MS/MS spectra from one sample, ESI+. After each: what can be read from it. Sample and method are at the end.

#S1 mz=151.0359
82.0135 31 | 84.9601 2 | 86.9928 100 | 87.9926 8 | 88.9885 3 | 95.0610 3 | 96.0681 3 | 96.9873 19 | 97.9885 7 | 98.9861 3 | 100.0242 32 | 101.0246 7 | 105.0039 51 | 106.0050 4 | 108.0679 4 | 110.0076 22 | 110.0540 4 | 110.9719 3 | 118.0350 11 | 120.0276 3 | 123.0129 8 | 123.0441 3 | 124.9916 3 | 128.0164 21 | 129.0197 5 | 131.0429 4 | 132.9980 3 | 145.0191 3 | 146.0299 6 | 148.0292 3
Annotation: Probably not a sample metabolite as such: magnesium adduct ion, MgC5H7N2O2+. It comes off at 0.2 min.

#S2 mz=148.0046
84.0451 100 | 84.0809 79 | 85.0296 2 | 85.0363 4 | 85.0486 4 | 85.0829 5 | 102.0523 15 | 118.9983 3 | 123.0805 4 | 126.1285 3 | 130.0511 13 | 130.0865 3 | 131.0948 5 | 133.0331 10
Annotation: No annotation. It comes off at 0.3 min.

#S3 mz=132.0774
86.0704 3 | 86.0956 4 | 87.0553 11 = C3H7N2O+ loss of CH3NO | 87.0799 9 | 90.0551 100 = C3H8NO2+ loss of CH2N2 | 91.0574 3 | 114.0666 5 = C4H8N3O+ loss of H2O | 132.0768 87 = C4H10N3O2+ (precursor)
Annotation: [M+H]+ of C4H9N3O2, probably Creatine, CN(CC(=O)O)C(=N)N. Class: Carboxylic acids and derivatives. This scan alone may not settle the call. It comes off at 0.3 min.
Candidates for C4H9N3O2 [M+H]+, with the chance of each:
  Creatine, CN(CC(=O)O)C(=N)N (0.77)
  other (0.23)

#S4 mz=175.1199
86.0074 7 | 88.0756 5 = C4H10NO+ loss of C2H5N3O | 95.0082 22 | 95.0660 5 | 96.0068 5 | 96.9224 15 | 98.0603 8 = C5H8NO+ loss of CH7N3O | 98.9189 4 | 99.0203 6 | 99.0424 2 | 100.9764 5 | 100.9967 2 | 112.0872 15 = C5H10N3+ loss of CH5NO2 | 116.0054 11 | 116.0708 49 = C5H10NO2+ loss of CH5N3 | 118.9928 5 | 125.0103 5 | 130.0989 27 = C5H12N3O+ loss of CH3NO | 158.0914 14 = C6H12N3O2+ loss of NH3 | 175.1188 100 = C6H15N4O2+ (precursor)
Annotation: [M+H]+ of C6H14N4O2; best candidate, uncertain: Arginine, NC(N)=NCCCC(N)C(=O)O. Class: Carboxylic acids and derivatives. This scan alone may not settle the call. It comes off at 0.3 min.
Candidates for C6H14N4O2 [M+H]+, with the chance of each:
  Arginine, NC(N)=NCCCC(N)C(=O)O (0.51)
  3-amino-5-(diaminomethylideneamino)pentanoic acid, N=C(N)NCCC(N)CC(=O)O (0.03)
  other (0.46)

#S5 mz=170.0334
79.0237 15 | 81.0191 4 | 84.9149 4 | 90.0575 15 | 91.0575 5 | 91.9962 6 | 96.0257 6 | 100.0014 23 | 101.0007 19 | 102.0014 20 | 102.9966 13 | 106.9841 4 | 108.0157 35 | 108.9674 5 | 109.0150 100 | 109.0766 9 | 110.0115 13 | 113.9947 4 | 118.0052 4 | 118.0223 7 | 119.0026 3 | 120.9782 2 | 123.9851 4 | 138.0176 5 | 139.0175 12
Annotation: Composition C4H9KN3O2+; not identified further. Another ion of the same compound would help confirm this. It comes off at 0.4 min.

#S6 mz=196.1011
79.0221 36 = C2H7OS+ | 80.9244 2 | 84.0809 5 = C5H10N+ | 96.0704 10 | 97.0774 9 | 102.0577 7 | 109.9976 7 | 116.9769 94 | 117.0746 28 = C6H13S+ loss of CH5NO3 | 118.0865 100 = C5H12NO2+ loss of C2H6OS | 118.9740 15 | 119.0904 6 | 120.0657 10 = C4H10NO3+ loss of C3H8S | 120.9717 3 | 148.9672 7 | 151.0947 6 | 165.0495 6 | 180.9557 4
Annotation: Best ion formula, uncertain: C7H18NO3S+. This scan alone may not settle the call. It comes off at 0.4 min.

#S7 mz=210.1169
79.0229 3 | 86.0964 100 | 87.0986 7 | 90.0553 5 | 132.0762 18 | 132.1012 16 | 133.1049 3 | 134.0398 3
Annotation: Low-mass fragments fit 86.0964 C5H12N+. Tentative formulas, best first: C8H20NO3S+ 0.50. It comes off at 0.4 min.

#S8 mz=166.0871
79.0227 5 | 79.0538 8 = C6H7+ loss of C3H5NO2 | 91.0528 7 = C7H7+ loss of C2H5NO2 | 93.0678 4 | 95.0488 3 | 100.0019 3 | 102.0431 2 | 103.0543 26 = C8H7+ loss of CH5NO2 | 105.0440 7 | 107.0493 2 | 108.0176 11 | 119.0486 3 | 120.0807 100 = C8H10N+ loss of CH2O2 | 121.0849 7 | 123.0440 3 | 138.0141 2 | 166.0854 3 = C9H12NO2+ (precursor)
Annotation: [M+H]+ of C9H11NO2; probably Phenylalanine, NC(Cc1ccccc1)C(=O)O or a near isomer. Class: Carboxylic acids and derivatives. It comes off at 0.4 min.
Candidates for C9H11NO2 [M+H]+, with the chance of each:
  Phenylalanine, NC(Cc1ccccc1)C(=O)O (0.46)
  other (0.54)

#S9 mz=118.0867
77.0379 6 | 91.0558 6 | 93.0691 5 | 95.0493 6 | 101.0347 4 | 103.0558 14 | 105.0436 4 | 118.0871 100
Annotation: Composition C5H12NO2+; not identified further. It comes off at 0.5 min.

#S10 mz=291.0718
88.0368 8 | 93.0694 8 | 100.0758 8 = C5H10NO+ | 105.0445 8 = C6H5N2+ | 105.0707 13 = C8H9+ | 110.9742 11 | 118.9275 13 | 119.9299 9 | 120.0806 100 = C8H10N+ | 121.9455 9 | 124.9352 6 | 128.0711 5 = C6H10NO2+ | 131.0449 5 = C4H7N2O3+ | 132.9039 9 | 136.9310 40 | 136.9733 13 | 141.9540 8 | 149.0588 6 | 152.9464 6 | 154.9392 17 | 156.9453 8 | 156.9715 15 | 157.9668 13 | 158.0166 11 | 159.0284 69 = C5H4N4NaO+ | 160.0328 12 | 171.8994 6 | 172.9547 9 | 190.9290 6 | 206.9415 4 | 213.9153 6 | 231.9346 9 | 245.1243 8 | 248.0161 7 | 289.1891 10 | 291.0700 19 = C10H12N4NaO5+ (precursor)
Annotation: [M+Na]+ of C10H12N4O5; best candidate, uncertain: Inosine, O=c1nc[nH]c2c1ncn2C1OC(CO)C(O)C1O. Class: Purine nucleosides. This scan alone may not settle the call. It comes off at 0.6 min.
Candidates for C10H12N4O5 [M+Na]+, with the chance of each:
  Inosine, O=c1nc[nH]c2c1ncn2C1OC(CO)C(O)C1O (0.53)
  Allopurinol riboside, OCC1OC(n2ncc3c(O)ncnc32)C(O)C1O (0.04)
  other (0.43)

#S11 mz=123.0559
78.0334 15 = C5H4N+ loss of CH3NO | 80.0029 2 | 80.0490 63 = C5H6N+ loss of HNCO | 93.0459 2 | 94.0472 2 | 95.0364 2 | 95.0510 2 | 96.0433 15 = C5H6NO+ loss of HCN | 98.0468 2 | 105.0438 2 | 105.0687 1 | 106.0218 1 | 121.0377 2 | 123.0549 100 = C6H7N2O+ (precursor)
Annotation: [M+H]+ of C6H6N2O, probably Nicotinamide, NC(=O)c1cccnc1. Class: Pyridines and derivatives. It comes off at 0.6 min.
Candidates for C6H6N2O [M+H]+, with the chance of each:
  Nicotinamide, NC(=O)c1cccnc1 (0.88)
  other (0.12)

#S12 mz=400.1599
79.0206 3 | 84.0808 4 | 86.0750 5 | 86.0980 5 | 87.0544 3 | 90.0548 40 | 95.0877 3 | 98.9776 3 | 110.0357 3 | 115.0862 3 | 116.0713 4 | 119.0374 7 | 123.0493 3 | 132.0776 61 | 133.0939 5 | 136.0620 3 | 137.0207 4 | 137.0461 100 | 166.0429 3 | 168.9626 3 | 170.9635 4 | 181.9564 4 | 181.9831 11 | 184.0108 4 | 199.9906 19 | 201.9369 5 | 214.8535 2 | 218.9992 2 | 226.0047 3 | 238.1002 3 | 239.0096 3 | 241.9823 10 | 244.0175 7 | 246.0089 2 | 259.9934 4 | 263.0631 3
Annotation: Low-mass fragments fit 90.0548 C3H8NO2+, 86.0980 C5H12N+. It comes off at 0.7 min.

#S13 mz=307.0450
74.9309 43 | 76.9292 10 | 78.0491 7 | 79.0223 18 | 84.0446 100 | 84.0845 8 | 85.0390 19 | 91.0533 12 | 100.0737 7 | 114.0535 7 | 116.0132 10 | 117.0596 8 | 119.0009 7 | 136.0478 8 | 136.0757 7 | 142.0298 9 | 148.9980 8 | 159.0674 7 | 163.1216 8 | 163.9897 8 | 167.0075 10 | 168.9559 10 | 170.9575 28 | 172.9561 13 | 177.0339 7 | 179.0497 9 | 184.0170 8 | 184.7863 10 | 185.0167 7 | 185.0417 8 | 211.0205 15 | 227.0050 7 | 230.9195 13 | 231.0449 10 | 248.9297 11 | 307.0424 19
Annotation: Low-mass fragments fit 85.0390 C3H5N2O+. It comes off at 0.7 min.

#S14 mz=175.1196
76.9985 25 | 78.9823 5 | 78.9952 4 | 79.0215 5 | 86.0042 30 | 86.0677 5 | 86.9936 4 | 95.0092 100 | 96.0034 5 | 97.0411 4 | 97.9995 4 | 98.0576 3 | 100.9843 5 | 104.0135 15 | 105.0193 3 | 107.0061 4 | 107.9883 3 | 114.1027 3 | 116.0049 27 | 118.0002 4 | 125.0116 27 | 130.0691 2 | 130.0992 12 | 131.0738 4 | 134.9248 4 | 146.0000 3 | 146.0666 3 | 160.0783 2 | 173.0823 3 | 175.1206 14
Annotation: Composition C6H15N4O2+; not identified further. Much of the strong signal is not assigned to this ion. It comes off at 0.7 min.

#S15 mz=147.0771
84.0443 100 = C4H6NO+ loss of CH5NO2 | 84.0805 20 | 86.0044 3 | 87.0449 2 | 95.0097 16 | 99.0111 2 | 107.9863 3 | 109.9890 3 | 116.0048 2 | 118.0016 2 | 118.0650 2 | 130.0488 12 = C5H8NO3+ loss of NH3
Annotation: [M+H]+ of C5H10N2O3, probably Glutamine, NC(=O)CCC(N)C(=O)O. Class: Carboxylic acids and derivatives. This scan alone may not settle the call. It comes off at 0.8 min.
Candidates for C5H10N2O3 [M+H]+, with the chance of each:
  Glutamine, NC(=O)CCC(N)C(=O)O (0.85)
  other (0.15)

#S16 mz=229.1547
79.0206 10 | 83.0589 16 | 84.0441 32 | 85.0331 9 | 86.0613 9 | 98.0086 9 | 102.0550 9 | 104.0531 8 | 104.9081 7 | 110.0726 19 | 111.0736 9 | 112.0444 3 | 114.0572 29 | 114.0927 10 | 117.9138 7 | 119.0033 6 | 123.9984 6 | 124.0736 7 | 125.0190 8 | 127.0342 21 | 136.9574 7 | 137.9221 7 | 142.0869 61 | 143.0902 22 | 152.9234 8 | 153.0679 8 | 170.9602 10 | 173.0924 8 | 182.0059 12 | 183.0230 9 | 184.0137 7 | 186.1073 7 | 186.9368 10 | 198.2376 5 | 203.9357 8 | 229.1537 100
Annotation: Mass differences fit C4H8 to 173.0924. Low-mass fragments fit 102.0550 C4H8NO2+, 86.0613 C4H8NO+. It comes off at 0.8 min.

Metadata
Source: Mus musculus
Acquired on: maXis
Study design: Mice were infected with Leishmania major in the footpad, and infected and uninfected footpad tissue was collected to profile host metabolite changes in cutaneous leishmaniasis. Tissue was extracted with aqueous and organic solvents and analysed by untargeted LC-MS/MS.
Material: footpad tissue
Title: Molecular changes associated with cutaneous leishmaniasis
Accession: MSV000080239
